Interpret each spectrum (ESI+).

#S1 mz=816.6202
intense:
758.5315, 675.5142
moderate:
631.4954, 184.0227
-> Best ion formula, uncertain: C44H87N3O8P+. Another ion of the same compound would help confirm this. Eluted at 1160 s.

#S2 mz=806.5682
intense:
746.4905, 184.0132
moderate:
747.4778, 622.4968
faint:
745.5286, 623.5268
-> Likely formula C46H80NO8P ([M+H]+, ion C46H81NO8P+). Class: Glycerophospholipids. A better scan would help confirm this. Confidence 0.88. Eluted at 1124 s.
Fragment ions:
  m/z 746.4905 C43H71O8P+•

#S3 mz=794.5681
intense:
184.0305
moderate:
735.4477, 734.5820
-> Best ion formula, uncertain: C45H81NO8P+. Eluted at 1092 s.

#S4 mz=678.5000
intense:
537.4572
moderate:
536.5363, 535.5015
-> Best ion formula, uncertain: C44H69ClNO2+. A better scan would help confirm this. Eluted at 1090 s.

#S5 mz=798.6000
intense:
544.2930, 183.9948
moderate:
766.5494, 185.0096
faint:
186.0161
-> Best ion formula, uncertain: C45H85NO8P+. A better scan would help confirm this. Confidence 0.77. Eluted at 1173 s.
Fragment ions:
  m/z 766.5494 C44H79O8P+•
  m/z 186.0161 C3H9NO6P+

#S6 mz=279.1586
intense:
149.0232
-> Likely formula C16H22O4 ([M+H]+, ion C16H23O4+). Confidence 0.77. Eluted at 1095 s.
Fragment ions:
  m/z 149.0232 C8H5O3+
Ranked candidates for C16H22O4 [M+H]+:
  Dibutyl phthalate, CCCCOC(=O)c1ccccc1C(=O)OCCCC, p=29%
  Diisobutyl phthalate, CC(C)COC(=O)c1ccccc1C(=O)OCC(C)C, p=8%
  Octyl hydrogen phthalate, CCCCCCCCOC(=O)c1ccccc1C(=O)O, p=6%
  something else, p=57%

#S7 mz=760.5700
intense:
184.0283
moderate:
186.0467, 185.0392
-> Best ion formula, uncertain: C45H78NO8+. A better scan would help confirm this. Some main peaks are unassigned, so the spectrum may be mixed. Eluted at 1160 s.

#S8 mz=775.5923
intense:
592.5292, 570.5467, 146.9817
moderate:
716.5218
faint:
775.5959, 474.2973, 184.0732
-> Best ion formula, uncertain: C42H84N2O8P+. A better scan would help confirm this. Confidence 0.78. Eluted at 1170 s.
Fragment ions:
  m/z 775.5959 C42H84N2O8P+ (precursor)
  m/z 716.5218 C39H75NO8P+
  m/z 592.5292 C37H70NO4+
  m/z 570.5467 C35H72NO4+
  m/z 474.2973 C24H45NO6P+
  m/z 184.0732 C5H15NO4P+

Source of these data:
Organism or sample type: Homo sapiens
Instrument: LTQ Velos ETD
Study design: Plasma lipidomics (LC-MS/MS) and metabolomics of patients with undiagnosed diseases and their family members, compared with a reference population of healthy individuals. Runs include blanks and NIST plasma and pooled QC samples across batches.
Method: LC-MS/MS lipidomics, positive mode
Clinical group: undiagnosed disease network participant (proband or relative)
Material: blood plasma
Study: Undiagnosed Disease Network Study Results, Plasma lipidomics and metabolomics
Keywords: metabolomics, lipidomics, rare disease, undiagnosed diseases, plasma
